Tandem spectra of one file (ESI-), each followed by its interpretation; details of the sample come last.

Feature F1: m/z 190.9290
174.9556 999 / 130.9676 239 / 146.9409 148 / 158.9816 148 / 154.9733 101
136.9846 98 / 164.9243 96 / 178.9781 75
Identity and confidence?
Reads as inorganic or metal-containing ion. Confidence 0.65.

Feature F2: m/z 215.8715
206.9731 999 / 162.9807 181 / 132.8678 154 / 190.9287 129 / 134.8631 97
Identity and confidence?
Reads as inorganic or metal-containing ion. Confidence 0.65.

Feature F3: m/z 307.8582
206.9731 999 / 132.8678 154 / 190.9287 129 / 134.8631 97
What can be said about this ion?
Reads as inorganic or metal-containing ion. Confidence 0.80.

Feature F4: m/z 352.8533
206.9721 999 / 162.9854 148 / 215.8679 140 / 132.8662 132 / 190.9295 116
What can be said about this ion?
Reads as inorganic or metal-containing ion. Confidence 0.80.

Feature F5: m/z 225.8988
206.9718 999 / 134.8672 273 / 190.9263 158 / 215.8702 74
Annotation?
Reads as inorganic or metal-containing ion. Confidence 0.80.

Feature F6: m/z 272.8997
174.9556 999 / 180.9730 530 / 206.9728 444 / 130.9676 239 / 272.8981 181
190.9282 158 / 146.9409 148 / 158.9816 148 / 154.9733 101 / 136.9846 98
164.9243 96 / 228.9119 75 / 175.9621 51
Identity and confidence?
Reads as inorganic or metal-containing ion. Confidence 0.65.

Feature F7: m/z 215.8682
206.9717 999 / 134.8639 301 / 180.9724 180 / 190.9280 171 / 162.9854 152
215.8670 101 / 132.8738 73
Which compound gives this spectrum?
Reads as inorganic or metal-containing ion. Confidence 0.65.

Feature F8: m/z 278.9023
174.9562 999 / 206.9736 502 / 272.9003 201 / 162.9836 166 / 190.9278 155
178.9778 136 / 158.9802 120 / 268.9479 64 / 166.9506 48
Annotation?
Reads as inorganic or metal-containing ion. Confidence 0.65.

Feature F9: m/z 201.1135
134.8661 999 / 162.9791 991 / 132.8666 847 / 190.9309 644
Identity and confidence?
Composition C10H17O4-; not identified further. Much of the strong signal is not assigned to this ion.

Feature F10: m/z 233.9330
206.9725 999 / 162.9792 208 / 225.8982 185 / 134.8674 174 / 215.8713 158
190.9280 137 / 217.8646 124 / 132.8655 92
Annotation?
Reads as inorganic or metal-containing ion. Confidence 0.65.

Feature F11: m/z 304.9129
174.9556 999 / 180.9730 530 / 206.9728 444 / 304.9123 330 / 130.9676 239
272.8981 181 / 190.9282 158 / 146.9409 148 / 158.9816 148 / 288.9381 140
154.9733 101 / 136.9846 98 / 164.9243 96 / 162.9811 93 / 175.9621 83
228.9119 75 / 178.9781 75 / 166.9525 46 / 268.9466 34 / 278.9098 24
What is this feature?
Reads as inorganic or metal-containing ion. Confidence 0.65.

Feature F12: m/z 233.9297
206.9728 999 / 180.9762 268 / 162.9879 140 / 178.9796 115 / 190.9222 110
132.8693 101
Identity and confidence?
Reads as inorganic or metal-containing ion. Confidence 0.80.

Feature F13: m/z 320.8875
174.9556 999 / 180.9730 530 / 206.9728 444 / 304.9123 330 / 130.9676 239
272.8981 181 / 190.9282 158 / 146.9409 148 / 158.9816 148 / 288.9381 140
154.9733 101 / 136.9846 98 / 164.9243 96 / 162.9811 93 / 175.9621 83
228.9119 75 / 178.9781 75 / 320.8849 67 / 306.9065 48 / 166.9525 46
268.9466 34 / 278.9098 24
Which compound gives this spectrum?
Reads as inorganic or metal-containing ion. Confidence 0.65.

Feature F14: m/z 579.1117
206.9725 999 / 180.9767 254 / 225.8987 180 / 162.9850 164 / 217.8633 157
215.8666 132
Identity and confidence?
Reads as inorganic or metal-containing ion. Confidence 0.65.

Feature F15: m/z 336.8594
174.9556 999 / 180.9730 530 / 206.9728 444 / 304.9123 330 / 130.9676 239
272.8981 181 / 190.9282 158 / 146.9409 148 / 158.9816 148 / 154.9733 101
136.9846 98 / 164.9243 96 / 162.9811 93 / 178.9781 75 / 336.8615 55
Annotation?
Reads as inorganic or metal-containing ion. Confidence 0.65.
